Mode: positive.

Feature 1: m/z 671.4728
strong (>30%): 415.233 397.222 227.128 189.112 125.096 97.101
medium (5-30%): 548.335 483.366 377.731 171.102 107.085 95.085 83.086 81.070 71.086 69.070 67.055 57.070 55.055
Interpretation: Best ion formula, uncertain: C37H67O10+. Eluted at 8.9 min.
Peak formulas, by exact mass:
  483.366: C28H51O6+ (C9H16O4 lost)
  415.233: C21H35O8+
  397.222: C21H33O7+
  227.128: C12H19O4+
  189.112: C9H17O4+
  171.102: C9H15O3+
  125.096: C8H13O+
  107.085: C8H11+
  97.101: C7H13+
  95.085: C7H11+
  83.086: C6H11+
  81.070: C6H9+
  71.086: C5H11+
  69.070: C5H9+
  67.055: C5H7+
  57.070: C4H9+
  55.055: C4H7+

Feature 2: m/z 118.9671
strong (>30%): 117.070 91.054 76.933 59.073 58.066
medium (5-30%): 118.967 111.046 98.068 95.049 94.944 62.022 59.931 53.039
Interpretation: Reads as inorganic or metal-containing ion. A better scan would help confirm this. Eluted at 9.2 min.

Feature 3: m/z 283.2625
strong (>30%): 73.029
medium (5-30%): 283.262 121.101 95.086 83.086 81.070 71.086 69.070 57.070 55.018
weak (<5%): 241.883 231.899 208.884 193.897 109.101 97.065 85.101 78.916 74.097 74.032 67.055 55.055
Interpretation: Likely formula C18H34O2 ([M+H]+, ion C18H35O2+). Class: Fatty Acyls. Eluted at 8.7 min.
Peak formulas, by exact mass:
  283.262: C18H35O2+ (precursor)
  121.101: C9H13+ (C9H22O2 lost)
  95.086: C7H11+ (C11H24O2 lost)
  83.086: C6H11+
  81.070: C6H9+
  73.029: C3H5O2+
  71.086: C5H11+
  69.070: C5H9+
  57.070: C4H9+
  55.018: C3H3O+

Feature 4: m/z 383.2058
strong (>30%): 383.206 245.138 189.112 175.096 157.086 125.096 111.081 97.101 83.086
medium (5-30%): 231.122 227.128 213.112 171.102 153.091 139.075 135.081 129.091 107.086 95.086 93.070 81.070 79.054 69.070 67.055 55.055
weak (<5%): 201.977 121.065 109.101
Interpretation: Formula candidates: C20H31O7+ 0.81. Under C20H31O7+: fragments: 245.138 C12H21O5+, 231.122 C11H19O5+, 227.128 C12H19O4+, 213.112 C11H17O4+, 189.112 C9H17O4+, 175.096 C8H15O4+, 171.102 C9H15O3+, 157.086 C8H13O3+, 153.091 C9H13O2+, 139.075 C8H11O2+, 135.081 C9H11O+, 129.091 C7H13O2+, 125.096 C8H13O+, 121.065 C8H9O+, 111.081 C7H11O+, 109.101 C8H13+, 107.086 C8H11+, 97.101 C7H13+, 95.086 C7H11+, 93.070 C7H9+, 83.086 C6H11+, 81.070 C6H9+, 79.054 C6H7+, 69.070 C5H9+, 67.055 C5H7+, 55.055 C4H7+. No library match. Eluted at 8.7 min.

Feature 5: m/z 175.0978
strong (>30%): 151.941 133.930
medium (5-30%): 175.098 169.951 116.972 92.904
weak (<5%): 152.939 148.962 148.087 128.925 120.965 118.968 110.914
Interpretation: Best ion formula, uncertain: C9H11N4+. A better scan would help confirm this. Some main peaks are unassigned, so the spectrum may be mixed. Eluted at 11.9 min.

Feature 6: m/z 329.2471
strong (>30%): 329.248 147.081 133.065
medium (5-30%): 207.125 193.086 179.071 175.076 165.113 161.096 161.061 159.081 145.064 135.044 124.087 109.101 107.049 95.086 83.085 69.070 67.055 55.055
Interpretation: Tentatively Ginkgolic acid, CCCCCCC=CCCCCCCCc1cccc(O)c1C(=O)O or a related isomer (C22H34O3, [M+H-H2O]+). Eluted at 8.6 min.
Possible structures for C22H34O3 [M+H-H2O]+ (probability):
  Ginkgolic acid, CCCCCCC=CCCCCCCCc1cccc(O)c1C(=O)O (54%)
  3,4-Dihydro-8-hydroxy-3-tridecyl-1H-2-benzopyran-1-one, CCCCCCCCCCCCCC1Cc2cccc(O)c2C(=O)O1 (4%)
  none of these (42%)
Peak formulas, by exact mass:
  329.248: C22H33O2+ (precursor)
  175.076: C11H11O2+ (C11H22 lost)
  161.096: C11H13O+ (C11H20O lost)
  159.081: C11H11O+ (C11H22O lost)
  147.081: C10H11O+ (C12H22O lost)
  145.064: C10H9O+ (C12H24O lost)
  135.044: C8H7O2+ (C14H26 lost)
  133.065: C9H9O+ (C13H24O lost)
  109.101: C8H13+
  107.049: C7H7O+
  95.086: C7H11+
  83.085: C6H11+
  69.070: C5H9+
  67.055: C5H7+
  55.055: C4H7+

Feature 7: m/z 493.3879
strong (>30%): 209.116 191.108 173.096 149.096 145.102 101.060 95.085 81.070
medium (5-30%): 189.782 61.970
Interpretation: Best ion formula, uncertain: C30H53O5+. Eluted at 8.8 min.
Peak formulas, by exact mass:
  209.116: C12H17O3+
  173.096: C12H13O+
  149.096: C10H13O+
  145.102: C11H13+
  101.060: C5H9O2+
  95.085: C7H11+
  81.070: C6H9+

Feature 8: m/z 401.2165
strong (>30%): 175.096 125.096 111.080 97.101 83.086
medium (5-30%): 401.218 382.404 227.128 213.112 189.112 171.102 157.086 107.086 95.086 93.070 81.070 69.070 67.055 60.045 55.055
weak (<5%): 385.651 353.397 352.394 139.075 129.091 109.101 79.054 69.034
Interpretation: Best ion formula, uncertain: C20H33O8+. Eluted at 8.7 min.
Peak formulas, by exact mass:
  401.218: C20H33O8+ (precursor)
  227.128: C12H19O4+ (C8H14O4 lost)
  213.112: C11H17O4+ (C9H16O4 lost)
  189.112: C9H17O4+
  175.096: C8H15O4+
  171.102: C9H15O3+
  157.086: C8H13O3+
  129.091: C7H13O2+
  125.096: C8H13O+
  111.080: C7H11O+
  107.086: C8H11+
  97.101: C7H13+
  95.086: C7H11+
  93.070: C7H9+
  83.086: C6H11+
  81.070: C6H9+
  69.070: C5H9+
  67.055: C5H7+
  55.055: C4H7+

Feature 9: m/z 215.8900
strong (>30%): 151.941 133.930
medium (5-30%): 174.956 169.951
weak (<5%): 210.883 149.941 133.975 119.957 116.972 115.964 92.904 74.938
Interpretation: Reads as inorganic or metal-containing ion. Eluted at 11.9 min.

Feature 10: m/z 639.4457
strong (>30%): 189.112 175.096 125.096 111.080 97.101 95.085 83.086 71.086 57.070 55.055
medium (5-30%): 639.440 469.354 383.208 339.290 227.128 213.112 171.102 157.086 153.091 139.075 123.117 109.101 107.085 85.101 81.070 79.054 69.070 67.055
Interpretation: Best ion formula, uncertain: C36H63O9+. Eluted at 8.7 min.
Peak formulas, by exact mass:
  639.440: C36H63O9+ (precursor)
  469.354: C27H49O6+ (C9H14O3 lost)
  339.290: C21H39O3+
  227.128: C12H19O4+
  213.112: C11H17O4+
  189.112: C9H17O4+
  175.096: C8H15O4+
  171.102: C9H15O3+
  157.086: C8H13O3+
  153.091: C9H13O2+
  139.075: C8H11O2+
  125.096: C8H13O+
  123.117: C9H15+
  111.080: C7H11O+
  109.101: C8H13+
  107.085: C8H11+
  97.101: C7H13+
  95.085: C7H11+
  85.101: C6H13+
  83.086: C6H11+
  81.070: C6H9+
  79.054: C6H7+
  71.086: C5H11+
  69.070: C5H9+
  67.055: C5H7+
  57.070: C4H9+
  55.055: C4H7+

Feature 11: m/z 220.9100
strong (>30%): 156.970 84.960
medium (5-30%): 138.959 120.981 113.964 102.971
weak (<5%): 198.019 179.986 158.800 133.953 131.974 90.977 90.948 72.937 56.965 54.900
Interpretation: Reads as inorganic or metal-containing ion. Eluted at 12.0 min.

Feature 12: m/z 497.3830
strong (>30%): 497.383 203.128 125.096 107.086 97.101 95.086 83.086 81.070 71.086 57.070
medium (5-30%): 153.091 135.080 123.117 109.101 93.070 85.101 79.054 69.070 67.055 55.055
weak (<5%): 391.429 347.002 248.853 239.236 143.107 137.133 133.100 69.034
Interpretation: Best ion formula, uncertain: C29H53O6+. Eluted at 9.1 min.
Peak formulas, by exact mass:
  497.383: C29H53O6+ (precursor)
  239.236: C16H31O+
  203.128: C10H19O4+
  153.091: C9H13O2+
  137.133: C10H17+
  135.080: C9H11O+
  125.096: C8H13O+
  123.117: C9H15+
  109.101: C8H13+
  107.086: C8H11+
  97.101: C7H13+
  95.086: C7H11+
  93.070: C7H9+
  85.101: C6H13+
  83.086: C6H11+
  81.070: C6H9+
  79.054: C6H7+
  71.086: C5H11+
  69.070: C5H9+
  67.055: C5H7+
  57.070: C4H9+
  55.055: C4H7+

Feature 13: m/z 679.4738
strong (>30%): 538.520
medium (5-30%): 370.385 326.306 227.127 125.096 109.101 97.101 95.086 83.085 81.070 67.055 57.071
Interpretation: Small ions: 125.096 C8H13O+, 109.101 C8H13+, 97.101 C7H13+, 95.086 C7H11+, 83.085 C6H11+, 81.070 C6H9+, 67.055 C5H7+. No confident formula. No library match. Eluted at 8.9 min.

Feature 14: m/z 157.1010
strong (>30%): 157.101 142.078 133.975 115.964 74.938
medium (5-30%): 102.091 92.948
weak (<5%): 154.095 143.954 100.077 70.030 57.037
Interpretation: Best ion formula, uncertain: C12H13+. Some main peaks are unassigned, so the spectrum may be mixed. Eluted at 9.4 min.

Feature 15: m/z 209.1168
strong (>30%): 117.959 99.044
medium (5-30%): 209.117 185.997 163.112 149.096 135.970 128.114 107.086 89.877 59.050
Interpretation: Best ion formula, uncertain: C12H17O3+. The call may need more than this one scan. Some main peaks are unassigned, so the spectrum may be mixed. Eluted at 9.5 min.

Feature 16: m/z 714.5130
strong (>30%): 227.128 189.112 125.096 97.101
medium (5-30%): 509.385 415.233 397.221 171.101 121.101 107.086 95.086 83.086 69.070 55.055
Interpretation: Best ion formula, uncertain: C39H72NO10+. Eluted at 8.9 min.
Peak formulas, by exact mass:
  509.385: C30H53O6+
  415.233: C21H35O8+
  397.221: C21H33O7+
  227.128: C12H19O4+
  189.112: C9H17O4+
  171.101: C9H15O3+
  125.096: C8H13O+
  121.101: C9H13+
  107.086: C8H11+
  97.101: C7H13+
  95.086: C7H11+
  83.086: C6H11+
  69.070: C5H9+
  55.055: C4H7+

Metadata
Organism: Homo sapiens
Acquired on: Q Exactive
Material: stool
Method: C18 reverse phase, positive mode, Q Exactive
Extract: ethanol-water (9:1)
Treatment: sleep restriction/sleep loss
Time: visit 2
Study: ONR Primary - Stool
MassIVE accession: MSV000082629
